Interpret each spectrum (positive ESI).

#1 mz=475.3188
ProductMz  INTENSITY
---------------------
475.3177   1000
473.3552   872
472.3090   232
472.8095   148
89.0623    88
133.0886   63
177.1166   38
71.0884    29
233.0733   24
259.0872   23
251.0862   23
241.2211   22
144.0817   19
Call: Best ion formula, uncertain: C27H43N2O5+. The call may need more than this one scan. RT 7.2 min.

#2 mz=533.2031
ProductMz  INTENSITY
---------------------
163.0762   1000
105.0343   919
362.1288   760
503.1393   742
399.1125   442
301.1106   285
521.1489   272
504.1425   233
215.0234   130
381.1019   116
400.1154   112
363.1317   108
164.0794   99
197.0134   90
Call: Best ion formula, uncertain: C26H26FN8O4+. The call may need more than this one scan. RT 6.8 min.
Chance of each structure for C26H25FN8O4 [M+H]+: C#CCN(Cc1cc2c(=O)[nH]c(C)nc2cc1C)c1ccc(C(=O)NC(CCc2nn[nH]n2)C(=O)O)c(F)c1 0.57; not listed 0.43

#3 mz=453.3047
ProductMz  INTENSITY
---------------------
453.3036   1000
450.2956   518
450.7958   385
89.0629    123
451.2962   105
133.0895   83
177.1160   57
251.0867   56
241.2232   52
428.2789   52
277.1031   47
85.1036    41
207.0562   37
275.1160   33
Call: Best ion formula, uncertain: C22H45O9+. The call may need more than this one scan. Some main peaks are unassigned, so the spectrum may be mixed. RT 7.2 min.

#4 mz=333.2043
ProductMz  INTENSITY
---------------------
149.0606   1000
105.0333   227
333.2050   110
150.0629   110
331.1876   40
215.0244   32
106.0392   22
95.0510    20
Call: Ion C18H30NaO4+, likely [M+Na]+ of C18H30O4; structure open. Another ion of the same compound would help confirm this. RT 6.4 min.

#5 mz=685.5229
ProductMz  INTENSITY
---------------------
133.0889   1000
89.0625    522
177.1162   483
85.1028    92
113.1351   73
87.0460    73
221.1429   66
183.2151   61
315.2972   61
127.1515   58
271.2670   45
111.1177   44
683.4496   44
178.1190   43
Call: Low-mass fragments fit 87.0460 C4H7O2+, 85.1028 C6H13+. No confident formula. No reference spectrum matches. RT 7.3 min.

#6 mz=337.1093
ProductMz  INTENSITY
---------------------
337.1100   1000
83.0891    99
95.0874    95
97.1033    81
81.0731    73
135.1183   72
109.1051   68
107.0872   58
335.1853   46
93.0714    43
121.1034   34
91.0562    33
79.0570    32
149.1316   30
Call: Best ion formula, uncertain: C18H18NaO5+. Another ion of the same compound would help confirm this. RT 8.0 min.

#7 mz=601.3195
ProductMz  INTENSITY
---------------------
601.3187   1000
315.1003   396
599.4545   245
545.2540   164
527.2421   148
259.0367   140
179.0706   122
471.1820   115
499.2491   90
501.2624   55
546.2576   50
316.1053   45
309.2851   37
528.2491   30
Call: Mass differences fit C4H8 to 545.2540. Ion C28H51NaO10P+, likely [M+Na]+ of C28H51O10P; structure open. This scan alone may not settle the call. RT 8.2 min.

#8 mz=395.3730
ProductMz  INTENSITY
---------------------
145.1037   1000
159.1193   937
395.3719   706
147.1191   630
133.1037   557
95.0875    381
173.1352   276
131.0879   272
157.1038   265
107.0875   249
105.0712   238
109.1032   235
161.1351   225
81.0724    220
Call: Low-mass fragments fit 109.1032 C8H13+, 107.0875 C8H11+, 95.0875 C7H11+. No confident formula. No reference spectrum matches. RT 7.9 min.

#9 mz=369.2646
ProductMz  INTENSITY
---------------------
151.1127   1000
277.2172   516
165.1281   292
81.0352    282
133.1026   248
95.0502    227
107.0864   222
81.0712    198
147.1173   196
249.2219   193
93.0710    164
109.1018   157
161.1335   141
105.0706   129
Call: Fragment formulas: 277.2172 C18H29O2+, 165.1281 C11H17O+, 151.1127 C10H15O+, 81.0352 C5H5O+. Probably MG 18:3;O, C21H36O5, as [M+H]+. RT 6.4 min.

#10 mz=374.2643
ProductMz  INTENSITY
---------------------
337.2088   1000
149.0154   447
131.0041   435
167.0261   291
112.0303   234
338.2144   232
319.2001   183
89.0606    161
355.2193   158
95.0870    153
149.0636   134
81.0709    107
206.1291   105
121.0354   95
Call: Low-mass fragments fit 95.0870 C7H11+, 89.0606 C4H9O2+, 81.0709 C6H9+. No confident formula. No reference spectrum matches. RT 7.6 min.

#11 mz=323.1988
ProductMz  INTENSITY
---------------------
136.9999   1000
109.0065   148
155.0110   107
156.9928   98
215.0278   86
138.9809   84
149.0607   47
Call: Main product ions: 155.0110 C3H8O5P+, 136.9999 C3H6O4P+, 109.0065 C2H6O3P+. Ion C15H32O5P+, likely [M+H]+ of C15H31O5P; structure open. Class: Organic phosphonic acids and derivatives. RT 6.5 min.
Chance of each structure for C15H31O5P [M+H]+: butyl 3-dibutoxyphosphorylpropanoate, CCCCOC(=O)CCP(=O)(OCCCC)OCCCC 0.49; not listed 0.51

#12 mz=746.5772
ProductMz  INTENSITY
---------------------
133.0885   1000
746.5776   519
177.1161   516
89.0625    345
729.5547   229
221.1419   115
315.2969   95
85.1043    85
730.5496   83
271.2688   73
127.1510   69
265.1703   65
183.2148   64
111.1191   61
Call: Mass differences fit NH3 to 729.5547. Best ion formula, uncertain: C41H81NO8P+. The call may need more than this one scan. RT 7.3 min.

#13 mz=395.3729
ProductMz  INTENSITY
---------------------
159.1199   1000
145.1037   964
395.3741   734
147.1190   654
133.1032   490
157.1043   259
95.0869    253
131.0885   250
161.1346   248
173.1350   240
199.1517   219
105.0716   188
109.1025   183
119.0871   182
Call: Low-mass fragments fit 109.1025 C8H13+, 95.0869 C7H11+. No confident formula. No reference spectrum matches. RT 7.8 min.

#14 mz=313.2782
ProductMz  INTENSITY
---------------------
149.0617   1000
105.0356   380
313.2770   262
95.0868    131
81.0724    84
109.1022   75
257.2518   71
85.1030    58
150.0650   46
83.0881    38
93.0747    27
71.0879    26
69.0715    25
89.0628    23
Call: Best ion formula, uncertain: C19H37O3+. This scan alone may not settle the call. Some main peaks are unassigned, so the spectrum may be mixed. RT 7.9 min.

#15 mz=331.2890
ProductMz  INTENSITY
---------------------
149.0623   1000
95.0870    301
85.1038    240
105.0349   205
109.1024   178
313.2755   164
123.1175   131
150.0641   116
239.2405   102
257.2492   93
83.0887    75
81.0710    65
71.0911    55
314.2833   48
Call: Best ion formula, uncertain: C19H39O4+. This scan alone may not settle the call. Some main peaks are unassigned, so the spectrum may be mixed. RT 7.9 min.

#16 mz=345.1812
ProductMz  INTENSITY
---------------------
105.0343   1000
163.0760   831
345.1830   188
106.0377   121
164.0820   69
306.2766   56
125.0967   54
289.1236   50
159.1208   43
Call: Tentatively butyl 3-dibutoxyphosphorylpropanoate, CCCCOC(=O)CCP(=O)(OCCCC)OCCCC (C15H31O5P, [M+Na]+). Class: Organic phosphonic acids and derivatives. Another ion of the same compound would help confirm this. RT 6.5 min.

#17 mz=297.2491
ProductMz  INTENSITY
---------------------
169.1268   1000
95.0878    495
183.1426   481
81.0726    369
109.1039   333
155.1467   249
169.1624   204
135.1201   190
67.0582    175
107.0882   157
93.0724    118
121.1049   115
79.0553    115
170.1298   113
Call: Low-mass fragments fit 79.0553 C6H7+. No confident formula. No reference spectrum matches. RT 7.1 min.

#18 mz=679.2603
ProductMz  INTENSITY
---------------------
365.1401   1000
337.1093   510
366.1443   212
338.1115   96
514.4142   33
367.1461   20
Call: Tentative formulas, best first: C33H43O15+ (84% of fragment height). The first would be C33H42O15 as [M+H]+. Under C33H43O15+: fragments: 365.1401 C22H21O5+, 337.1093 C20H17O5+. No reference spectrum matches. RT 8.2 min.

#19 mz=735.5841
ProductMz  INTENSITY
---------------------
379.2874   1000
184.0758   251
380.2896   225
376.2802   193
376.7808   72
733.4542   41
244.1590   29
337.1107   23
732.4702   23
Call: Best ion formula, uncertain: C42H80NaO8+. This scan alone may not settle the call. RT 8.2 min.

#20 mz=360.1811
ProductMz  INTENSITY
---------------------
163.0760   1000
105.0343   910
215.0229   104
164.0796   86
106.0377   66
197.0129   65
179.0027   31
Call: Peaks explained: 163.0760 C10H11O2+, 105.0343 C7H5O+. Tentatively Di(propylene glycol) dibenzoate, CC(COCC(C)OC(=O)c1ccccc1)OC(=O)c1ccccc1 (C20H22O5, [M+NH4]+). Class: Benzene and substituted derivatives. RT 6.7 min.
Chance of each structure for C20H22O5 [M+NH4]+: Di(propylene glycol) dibenzoate, CC(COCC(C)OC(=O)c1ccccc1)OC(=O)c1ccccc1 0.62; 2-(2-benzoyloxypropoxy)propyl benzoate, CC(COC(=O)c1ccccc1)OCC(C)OC(=O)c1ccccc1 0.14; 2-(1-benzoyloxypropan-2-yloxy)propyl benzoate, CC(COC(=O)c1ccccc1)OC(C)COC(=O)c1ccccc1 0.06; 3-(3-benzoyloxypropoxy)propyl benzoate, O=C(OCCCOCCCOC(=O)c1ccccc1)c1ccccc1 0.04; not listed 0.14

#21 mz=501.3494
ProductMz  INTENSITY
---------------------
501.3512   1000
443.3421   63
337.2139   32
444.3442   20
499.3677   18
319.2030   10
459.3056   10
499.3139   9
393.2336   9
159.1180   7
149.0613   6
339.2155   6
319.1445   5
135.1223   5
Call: Mass differences fit C3H6 to 459.3056. Low-mass fragments fit 159.1180 C12H15+. No confident formula. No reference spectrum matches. RT 7.6 min.

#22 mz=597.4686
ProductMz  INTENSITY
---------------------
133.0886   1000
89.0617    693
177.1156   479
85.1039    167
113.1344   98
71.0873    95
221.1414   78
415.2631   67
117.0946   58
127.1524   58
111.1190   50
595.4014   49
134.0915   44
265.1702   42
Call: Low-mass fragments fit 113.1344 C8H17+, 111.1190 C8H15+, 89.0617 C4H9O2+, 71.0873 C5H11+. No confident formula. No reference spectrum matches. RT 7.3 min.

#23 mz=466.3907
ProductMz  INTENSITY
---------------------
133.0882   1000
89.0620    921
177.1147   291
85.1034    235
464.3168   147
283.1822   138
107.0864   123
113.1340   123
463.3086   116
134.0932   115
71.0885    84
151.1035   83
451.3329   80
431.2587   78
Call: Low-mass fragments fit 113.1340 C8H17+, 107.0864 C8H11+. No confident formula. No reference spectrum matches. RT 7.6 min.

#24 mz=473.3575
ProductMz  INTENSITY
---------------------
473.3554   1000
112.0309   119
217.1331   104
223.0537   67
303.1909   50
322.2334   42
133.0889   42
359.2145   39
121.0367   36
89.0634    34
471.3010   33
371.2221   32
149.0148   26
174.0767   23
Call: No confident formula. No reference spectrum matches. RT 7.1 min.

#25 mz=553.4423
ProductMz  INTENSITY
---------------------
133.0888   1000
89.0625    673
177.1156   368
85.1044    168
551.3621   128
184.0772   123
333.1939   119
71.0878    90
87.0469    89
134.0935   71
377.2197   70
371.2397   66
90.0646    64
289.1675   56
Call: Best ion formula, uncertain: C28H61N2O8+. Another ion of the same compound would help confirm this. RT 7.3 min.

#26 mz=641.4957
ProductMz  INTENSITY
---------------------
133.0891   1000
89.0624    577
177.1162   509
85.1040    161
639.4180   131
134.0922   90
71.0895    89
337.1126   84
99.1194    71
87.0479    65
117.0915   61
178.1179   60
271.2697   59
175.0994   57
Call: No confident formula. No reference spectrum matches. RT 7.3 min.

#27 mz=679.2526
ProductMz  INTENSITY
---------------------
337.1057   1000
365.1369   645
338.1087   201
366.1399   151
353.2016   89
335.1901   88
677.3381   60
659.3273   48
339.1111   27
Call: Best ion formula, uncertain: C38H40NaO10+. Another ion of the same compound would help confirm this. RT 6.6 min.

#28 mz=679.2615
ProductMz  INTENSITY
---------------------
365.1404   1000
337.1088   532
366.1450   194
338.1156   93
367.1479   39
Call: Tentative formulas, best first: C33H43O15+ (82% of fragment height). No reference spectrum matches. RT 8.2 min.

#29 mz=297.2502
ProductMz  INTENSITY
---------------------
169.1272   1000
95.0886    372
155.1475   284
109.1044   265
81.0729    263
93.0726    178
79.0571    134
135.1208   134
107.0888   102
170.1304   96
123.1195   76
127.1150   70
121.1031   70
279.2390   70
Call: No confident formula. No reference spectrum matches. RT 7.0 min.

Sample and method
Source: Homo sapiens
Instrument: maXis
Preparation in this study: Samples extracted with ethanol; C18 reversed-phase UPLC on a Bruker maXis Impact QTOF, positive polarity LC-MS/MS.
Material: feces
Clinical group: healthy late preterm infant
Method: C18 RP-UPLC maXis Impact positive mode
